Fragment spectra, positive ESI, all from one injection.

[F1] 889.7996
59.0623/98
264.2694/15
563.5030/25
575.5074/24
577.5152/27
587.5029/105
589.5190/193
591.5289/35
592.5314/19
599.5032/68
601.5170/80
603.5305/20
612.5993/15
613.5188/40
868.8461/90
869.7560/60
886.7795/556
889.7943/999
Ion formula probably C55H105N2O6+. This ion alone may not settle the call. tR 10.4 min.

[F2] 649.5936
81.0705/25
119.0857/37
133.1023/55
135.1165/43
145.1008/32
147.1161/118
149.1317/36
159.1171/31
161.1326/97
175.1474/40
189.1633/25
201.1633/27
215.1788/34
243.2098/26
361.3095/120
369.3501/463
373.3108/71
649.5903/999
A weak lead: CE 18:2, C45H76O2, [M+H]+. Estimated probability 0.56. tR 10.8 min.
Peaks:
m/z 81.0705 C6H9+
m/z 119.0857 C9H11+
m/z 135.1165 C10H15+
m/z 145.1008 C11H13+
m/z 147.1161 C11H15+
m/z 149.1317 C11H17+
m/z 159.1171 C12H15+
m/z 161.1326 C12H17+
m/z 175.1474 C13H19+
m/z 189.1633 C14H21+
m/z 201.1633 C15H21+
m/z 215.1788 C16H23+
m/z 243.2098 C18H27+
m/z 361.3095 C24H41O2+
m/z 369.3501 C27H45+
m/z 373.3108 C25H41O2+
m/z 649.5903 C45H77O2+ (precursor)

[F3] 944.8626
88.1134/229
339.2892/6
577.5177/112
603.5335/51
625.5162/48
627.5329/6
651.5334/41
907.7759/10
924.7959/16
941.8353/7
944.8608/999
Composition C60H114NO6+; not identified further. tR 10.5 min.

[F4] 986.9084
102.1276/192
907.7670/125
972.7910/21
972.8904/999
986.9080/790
Composition C63H120NO6+; not identified further. This scan alone may not settle the call. Estimated probability 0.94. tR 10.7 min.
Peaks:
m/z 972.8904 C62H118NO6+ (CH2 lost)
m/z 986.9080 C63H120NO6+ (precursor)

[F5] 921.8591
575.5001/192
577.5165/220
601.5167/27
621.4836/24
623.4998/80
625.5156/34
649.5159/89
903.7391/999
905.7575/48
Ion formula probably C62H113O4+. This scan alone may not settle the call. Some main peaks are unassigned, so the spectrum may be mixed. tR 10.3 min.

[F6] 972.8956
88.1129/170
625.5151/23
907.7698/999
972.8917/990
Ion formula probably C62H118NO6+. This scan alone may not settle the call. tR 10.7 min.

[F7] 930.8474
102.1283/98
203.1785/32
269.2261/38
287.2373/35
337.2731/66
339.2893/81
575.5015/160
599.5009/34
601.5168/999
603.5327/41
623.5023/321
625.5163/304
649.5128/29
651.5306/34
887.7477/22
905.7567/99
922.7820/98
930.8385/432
Ion formula probably C59H112NO6+. Estimated probability 0.69. tR 10.3 min.
Peaks:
m/z 337.2731 C21H37O3+
m/z 339.2893 C21H39O3+
m/z 575.5015 C37H67O4+
m/z 601.5168 C39H69O4+
m/z 603.5327 C39H71O4+
m/z 930.8385 C59H112NO6+ (precursor)

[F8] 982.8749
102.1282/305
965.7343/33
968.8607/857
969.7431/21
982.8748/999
Composition C63H116NO6+; not identified further. Likely class: Glycerolipids. This scan alone may not settle the call. Estimated probability 0.90. tR 10.4 min.
Peaks:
m/z 968.8607 C62H114NO6+ (CH2 lost)
m/z 982.8748 C63H116NO6+ (precursor)

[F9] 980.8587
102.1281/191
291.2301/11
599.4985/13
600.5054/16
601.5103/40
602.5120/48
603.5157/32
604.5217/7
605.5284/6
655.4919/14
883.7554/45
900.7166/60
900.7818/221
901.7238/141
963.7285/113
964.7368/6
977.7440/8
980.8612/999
Ion formula probably C63H114NO6+. This scan alone may not settle the call. Estimated probability 0.70. tR 10.1 min.
Peaks:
m/z 291.2301 C19H31O2+
m/z 602.5120 C38H68NO4+
m/z 655.4919 C41H67O6+
m/z 900.7818 C60H102NO4+ (C3H12O2 lost)
m/z 980.8612 C63H114NO6+ (precursor)

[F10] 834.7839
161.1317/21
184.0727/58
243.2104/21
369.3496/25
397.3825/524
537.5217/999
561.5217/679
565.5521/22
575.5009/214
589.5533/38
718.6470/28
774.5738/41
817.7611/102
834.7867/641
Ion formula probably C53H104NO5+. tR 10.9 min.
Peaks:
m/z 397.3825 C29H49+
m/z 537.5217 C35H69O3+
m/z 561.5217 C37H69O3+
m/z 817.7611 C53H101O5+ (NH3 lost)
m/z 834.7867 C53H104NO5+ (precursor)

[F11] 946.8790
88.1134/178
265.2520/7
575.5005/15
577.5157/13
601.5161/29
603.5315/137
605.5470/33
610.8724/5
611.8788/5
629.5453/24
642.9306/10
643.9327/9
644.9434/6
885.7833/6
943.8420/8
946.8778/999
Ion formula probably C60H116NO6+. tR 10.7 min.

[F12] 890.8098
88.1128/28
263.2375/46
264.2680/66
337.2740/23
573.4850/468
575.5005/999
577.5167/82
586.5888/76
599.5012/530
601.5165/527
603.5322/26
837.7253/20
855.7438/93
Ion formula probably C56H108NO6+. tR 10.2 min.

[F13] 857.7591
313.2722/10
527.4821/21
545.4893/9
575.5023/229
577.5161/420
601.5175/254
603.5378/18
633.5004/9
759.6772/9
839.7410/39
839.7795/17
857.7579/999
Ion formula probably C55H101O6+. tR 10.5 min.
Peaks:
m/z 527.4821 C36H63O2+
m/z 575.5023 C37H67O4+
m/z 577.5161 C37H69O4+
m/z 601.5175 C39H69O4+
m/z 857.7579 C55H101O6+ (precursor)

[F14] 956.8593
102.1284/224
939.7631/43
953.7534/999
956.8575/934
Ion formula probably C61H114NO6+. This scan alone may not settle the call. tR 10.3 min.

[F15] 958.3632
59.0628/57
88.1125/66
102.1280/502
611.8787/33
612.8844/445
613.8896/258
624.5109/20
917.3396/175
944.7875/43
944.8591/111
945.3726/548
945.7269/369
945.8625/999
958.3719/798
Fragments with one fitting formula: 102.1280 C6H16N+, 88.1125 C5H14N+. tR 10.5 min.

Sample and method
Sample metadata: run type: pooled QC
Project: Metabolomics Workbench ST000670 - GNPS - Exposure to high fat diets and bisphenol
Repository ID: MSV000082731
